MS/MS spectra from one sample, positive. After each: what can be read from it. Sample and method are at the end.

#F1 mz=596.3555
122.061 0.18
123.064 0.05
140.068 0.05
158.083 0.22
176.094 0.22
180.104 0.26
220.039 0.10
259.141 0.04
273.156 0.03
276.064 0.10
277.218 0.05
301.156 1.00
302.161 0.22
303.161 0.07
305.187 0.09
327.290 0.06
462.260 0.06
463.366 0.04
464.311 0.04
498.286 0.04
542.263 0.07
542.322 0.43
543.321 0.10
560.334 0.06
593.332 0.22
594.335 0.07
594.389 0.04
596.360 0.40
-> Small ions: 158.083 C7H12NO3+, 122.061 C7H8NO+. It comes off at 7.8 min.

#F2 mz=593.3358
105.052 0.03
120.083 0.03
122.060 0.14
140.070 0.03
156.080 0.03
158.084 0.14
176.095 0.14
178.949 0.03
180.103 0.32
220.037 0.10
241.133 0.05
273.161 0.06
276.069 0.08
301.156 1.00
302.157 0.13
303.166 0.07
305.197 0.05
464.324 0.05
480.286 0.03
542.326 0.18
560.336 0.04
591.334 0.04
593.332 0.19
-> Ion formula probably C33H45N4O6+. Likely class: Tetrapyrroles and derivatives. Confidence 0.69. It comes off at 7.8 min.
Structure candidates for C33H44N4O6 [M+H]+, most likely first: 30% Urobilinogen, CCC1=C(C)C(Cc2[nH]c(Cc3[nH]c(CC4NC(=O)C(C)=C4CC)c(C)c3CCC(=O)O)c(CCC(=O)O)c2C)NC1=O | 70% other
Peak assignments: 122.060 = C7H8NO+ | 158.084 = C10H10N2+• | 176.095 = C10H12N2O+• | 180.103 = C10H14NO2+ | 220.037 = C9H6N3O4+ | 241.133 = C15H17N2O+ | 273.161 = C16H21N2O2+ | 301.156 = C17H21N2O3+ | 303.166 = C12H23N4O5+ | 593.332 = C33H45N4O6+ precursor

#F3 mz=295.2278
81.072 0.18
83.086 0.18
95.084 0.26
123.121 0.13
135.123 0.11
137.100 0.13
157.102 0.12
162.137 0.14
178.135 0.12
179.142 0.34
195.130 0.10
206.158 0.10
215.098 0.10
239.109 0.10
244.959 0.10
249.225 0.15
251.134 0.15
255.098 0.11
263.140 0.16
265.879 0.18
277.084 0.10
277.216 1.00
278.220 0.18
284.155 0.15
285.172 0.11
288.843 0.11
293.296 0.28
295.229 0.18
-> Composition C18H31O3+; not identified further. Some main peaks are unassigned, so the spectrum may be mixed. It comes off at 7.8 min.

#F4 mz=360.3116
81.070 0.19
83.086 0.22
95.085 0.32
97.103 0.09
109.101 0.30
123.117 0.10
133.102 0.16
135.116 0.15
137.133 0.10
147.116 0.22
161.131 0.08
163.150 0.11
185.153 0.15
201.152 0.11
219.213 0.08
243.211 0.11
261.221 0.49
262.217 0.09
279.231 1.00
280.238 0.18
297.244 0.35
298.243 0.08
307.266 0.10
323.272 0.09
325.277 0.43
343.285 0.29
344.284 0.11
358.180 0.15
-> Ion formula probably C20H42NO4+. This scan alone may not settle the call. It comes off at 7.8 min.

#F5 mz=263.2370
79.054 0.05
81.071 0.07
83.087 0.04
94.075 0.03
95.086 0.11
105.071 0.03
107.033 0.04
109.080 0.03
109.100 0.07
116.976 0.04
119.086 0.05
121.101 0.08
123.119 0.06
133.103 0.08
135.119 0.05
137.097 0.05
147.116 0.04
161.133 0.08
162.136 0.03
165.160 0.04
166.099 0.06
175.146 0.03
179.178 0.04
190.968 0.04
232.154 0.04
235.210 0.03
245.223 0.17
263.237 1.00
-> Composition C18H31O+; not identified further. It comes off at 7.9 min.

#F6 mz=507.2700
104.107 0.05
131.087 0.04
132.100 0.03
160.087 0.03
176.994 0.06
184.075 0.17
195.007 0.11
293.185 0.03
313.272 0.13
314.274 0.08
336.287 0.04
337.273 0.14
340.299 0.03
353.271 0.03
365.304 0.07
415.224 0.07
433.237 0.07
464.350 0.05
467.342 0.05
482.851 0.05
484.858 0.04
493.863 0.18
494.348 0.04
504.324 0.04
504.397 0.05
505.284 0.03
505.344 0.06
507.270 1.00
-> Small ions: 160.087 C9H10N3+, 131.087 C10H11+, 104.107 C5H14NO+. Often a marker: 104.107 (choline); isomers are possible. It comes off at 7.9 min.

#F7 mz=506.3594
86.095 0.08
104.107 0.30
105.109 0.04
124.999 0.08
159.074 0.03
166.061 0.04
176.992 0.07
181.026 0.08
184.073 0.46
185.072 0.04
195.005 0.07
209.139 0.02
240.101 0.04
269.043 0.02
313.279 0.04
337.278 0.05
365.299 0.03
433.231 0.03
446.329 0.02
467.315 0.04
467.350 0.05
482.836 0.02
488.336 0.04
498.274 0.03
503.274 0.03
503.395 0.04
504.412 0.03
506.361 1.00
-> C26H53NO6P+; most likely C26H52NO6P as [M+H]+. No structure assigned. This scan alone may not settle the call. Confidence 0.78. It comes off at 8.0 min.
Peak assignments: 104.107 = C5H14NO+ | 181.026 = C5H10O5P+ | 184.073 = C5H15NO4P+ | 240.101 = C8H19NO5P+ | 337.278 = C24H35N+• | 467.350 = C24H52O6P+ loss of C2HN | 506.361 = C26H53NO6P+ precursor

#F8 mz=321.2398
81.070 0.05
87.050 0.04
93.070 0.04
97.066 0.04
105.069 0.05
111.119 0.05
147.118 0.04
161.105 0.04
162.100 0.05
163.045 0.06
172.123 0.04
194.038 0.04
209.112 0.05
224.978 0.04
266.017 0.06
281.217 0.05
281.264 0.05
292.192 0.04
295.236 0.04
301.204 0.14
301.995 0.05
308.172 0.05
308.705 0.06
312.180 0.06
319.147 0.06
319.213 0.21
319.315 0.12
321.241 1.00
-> Composition C18H34NaO3+; not identified further. This ion alone may not settle the call. It comes off at 8.0 min.

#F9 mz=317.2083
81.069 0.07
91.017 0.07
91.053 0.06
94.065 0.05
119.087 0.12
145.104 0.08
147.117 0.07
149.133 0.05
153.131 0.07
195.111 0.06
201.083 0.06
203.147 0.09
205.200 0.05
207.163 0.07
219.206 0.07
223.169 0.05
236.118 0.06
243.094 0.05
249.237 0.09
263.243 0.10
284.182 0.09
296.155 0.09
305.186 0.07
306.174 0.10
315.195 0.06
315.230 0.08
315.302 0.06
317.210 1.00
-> Composition C18H30NaO3+; not identified further. This ion alone may not settle the call. It comes off at 8.0 min.

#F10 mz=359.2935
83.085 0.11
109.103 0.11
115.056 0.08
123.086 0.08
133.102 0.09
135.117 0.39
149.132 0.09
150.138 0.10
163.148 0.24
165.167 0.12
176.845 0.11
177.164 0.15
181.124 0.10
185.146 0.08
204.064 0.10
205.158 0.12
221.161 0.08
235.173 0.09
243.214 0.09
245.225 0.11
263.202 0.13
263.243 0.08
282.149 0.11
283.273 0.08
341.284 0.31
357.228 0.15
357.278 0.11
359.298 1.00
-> Composition C24H39O2+; not identified further. This scan alone may not settle the call. It comes off at 8.1 min.

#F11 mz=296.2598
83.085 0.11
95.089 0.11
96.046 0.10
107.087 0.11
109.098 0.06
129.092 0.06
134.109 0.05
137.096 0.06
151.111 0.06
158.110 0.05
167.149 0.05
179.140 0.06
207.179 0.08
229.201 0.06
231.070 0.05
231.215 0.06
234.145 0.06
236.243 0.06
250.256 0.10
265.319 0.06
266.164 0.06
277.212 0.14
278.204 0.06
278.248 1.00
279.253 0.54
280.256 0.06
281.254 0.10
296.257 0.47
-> Composition C18H34NO2+; not identified further. It comes off at 8.1 min.

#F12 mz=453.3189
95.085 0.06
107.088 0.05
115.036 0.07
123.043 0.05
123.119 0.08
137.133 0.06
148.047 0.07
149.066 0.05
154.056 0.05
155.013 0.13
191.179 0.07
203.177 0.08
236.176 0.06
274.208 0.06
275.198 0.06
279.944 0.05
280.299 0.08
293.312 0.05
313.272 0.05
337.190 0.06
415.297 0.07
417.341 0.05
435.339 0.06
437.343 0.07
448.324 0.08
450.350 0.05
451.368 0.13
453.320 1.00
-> Ion formula probably C24H46NaO6+. It comes off at 8.1 min.

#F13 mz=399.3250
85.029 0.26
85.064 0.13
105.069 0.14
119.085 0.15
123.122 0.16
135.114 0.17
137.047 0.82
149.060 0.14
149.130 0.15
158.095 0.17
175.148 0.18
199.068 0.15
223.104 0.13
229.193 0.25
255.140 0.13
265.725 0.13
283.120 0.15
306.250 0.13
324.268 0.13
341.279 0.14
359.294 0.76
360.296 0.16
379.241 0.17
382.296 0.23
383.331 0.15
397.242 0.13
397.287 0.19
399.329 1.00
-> Ion formula probably C27H43O2+. This scan alone may not settle the call. Some main peaks are unassigned, so the spectrum may be mixed. It comes off at 8.1 min.

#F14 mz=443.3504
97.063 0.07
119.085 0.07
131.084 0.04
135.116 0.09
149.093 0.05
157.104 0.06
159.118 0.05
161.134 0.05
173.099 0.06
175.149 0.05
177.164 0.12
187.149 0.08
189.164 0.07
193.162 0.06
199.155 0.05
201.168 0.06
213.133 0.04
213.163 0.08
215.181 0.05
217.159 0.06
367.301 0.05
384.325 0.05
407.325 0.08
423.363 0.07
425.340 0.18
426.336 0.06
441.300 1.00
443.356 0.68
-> Ion formula probably C29H47O3+. This scan alone may not settle the call. It comes off at 8.1 min.

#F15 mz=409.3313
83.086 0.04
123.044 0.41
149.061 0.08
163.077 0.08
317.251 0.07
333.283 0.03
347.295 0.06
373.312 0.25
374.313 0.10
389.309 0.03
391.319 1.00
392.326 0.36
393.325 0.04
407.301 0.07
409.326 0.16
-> C25H45O4+; most likely C25H44O4 as [M+H]+. No structure assigned. It comes off at 8.1 min.

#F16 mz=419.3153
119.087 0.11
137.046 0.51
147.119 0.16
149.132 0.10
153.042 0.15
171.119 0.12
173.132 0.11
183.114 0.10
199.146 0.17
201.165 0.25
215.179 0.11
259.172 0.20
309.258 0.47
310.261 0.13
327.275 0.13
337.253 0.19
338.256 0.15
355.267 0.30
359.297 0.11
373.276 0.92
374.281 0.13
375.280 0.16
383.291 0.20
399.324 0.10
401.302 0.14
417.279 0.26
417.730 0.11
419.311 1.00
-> Neutral losses: C2H6O to 373.276, C2H4O2 to 359.297. Small ions: 119.087 C9H11+. It comes off at 8.1 min.

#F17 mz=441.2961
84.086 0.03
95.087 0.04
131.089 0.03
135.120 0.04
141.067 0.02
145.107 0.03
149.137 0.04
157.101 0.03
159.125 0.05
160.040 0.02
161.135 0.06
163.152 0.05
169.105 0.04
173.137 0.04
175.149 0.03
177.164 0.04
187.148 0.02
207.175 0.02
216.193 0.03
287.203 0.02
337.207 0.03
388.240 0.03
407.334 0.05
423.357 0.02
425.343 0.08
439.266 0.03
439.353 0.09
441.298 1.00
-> Ion formula probably C26H42NaO4+. This ion alone may not settle the call. It comes off at 8.1 min.

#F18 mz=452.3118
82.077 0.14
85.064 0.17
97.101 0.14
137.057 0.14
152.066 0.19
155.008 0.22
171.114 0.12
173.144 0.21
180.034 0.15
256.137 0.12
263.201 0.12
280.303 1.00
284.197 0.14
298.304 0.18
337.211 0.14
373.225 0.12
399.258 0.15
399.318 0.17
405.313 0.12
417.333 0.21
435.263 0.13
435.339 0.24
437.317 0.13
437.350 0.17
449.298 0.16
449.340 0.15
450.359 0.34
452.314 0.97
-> Ion formula probably C22H47NO6P+. This scan alone may not settle the call. It comes off at 8.1 min.

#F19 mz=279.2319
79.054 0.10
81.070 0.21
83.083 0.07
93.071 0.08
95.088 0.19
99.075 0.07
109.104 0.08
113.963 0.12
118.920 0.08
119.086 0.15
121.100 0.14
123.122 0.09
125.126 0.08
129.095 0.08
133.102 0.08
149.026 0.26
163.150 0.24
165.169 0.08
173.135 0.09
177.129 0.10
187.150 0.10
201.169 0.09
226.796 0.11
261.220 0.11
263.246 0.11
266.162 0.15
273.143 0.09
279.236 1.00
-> Small ions: 133.102 C10H13+, 119.086 C9H11+, 93.071 C7H9+, 81.070 C6H9+, 79.054 C6H7+. It comes off at 8.2 min.

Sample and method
Organism: Mus musculus
Acquired on: maXis
Strain: FVB
Antibiotics: none
Material: feces
Health: FVB none
Method: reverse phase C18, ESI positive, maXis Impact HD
Time: 5 months
Treatment: normal chow diet
Extract: ethanol-water (9:1)
Title: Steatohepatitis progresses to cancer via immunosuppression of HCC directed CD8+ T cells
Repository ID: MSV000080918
